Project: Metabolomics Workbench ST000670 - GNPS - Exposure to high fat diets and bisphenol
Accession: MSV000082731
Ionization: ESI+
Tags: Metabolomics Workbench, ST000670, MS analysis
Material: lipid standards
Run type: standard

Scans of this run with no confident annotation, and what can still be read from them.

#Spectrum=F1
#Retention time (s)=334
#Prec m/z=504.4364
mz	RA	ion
252.2670	18	C17H34N+
264.2678	157	C18H34N+
282.2798	20	C18H36NO+
385.2624	9
434.4463	13
441.2975	6
446.4254	10
446.4347	9
464.4451	156
482.3255	6
482.4026	14
482.4566	20
502.8357	9
504.4371	1000	C30H59NNaO3+ precursor
C30H59NNaO3+; most likely C30H59NO3 as [M+Na]+. No structure assigned. Likely class: Sphingolipids.

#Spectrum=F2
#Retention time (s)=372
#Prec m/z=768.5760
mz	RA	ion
88.1127	43
534.5225	21
556.5029	531
579.5330	48	C37H71O4+
580.5363	24
581.5424	78
582.5414	31
583.5444	101
680.4963	583
681.4888	22
739.5677	1000
740.5720	60
768.5697	828	C40H83NO10P+ precursor
Tentative composition C40H83NO10P+. This scan alone may not settle the call.

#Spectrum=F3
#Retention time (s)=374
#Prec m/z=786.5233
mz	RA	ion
184.0727	48
207.9971	123	C3H8NNaO6P+
579.5322	73
601.5168	25
699.4922	23
717.5856	242
775.6389	19
783.9976	6
786.5231	1000	C40H78NNaO10P+ precursor
Tentative composition C40H78NNaO10P+. Likely class: Glycerophospholipids. This scan alone may not settle the call.
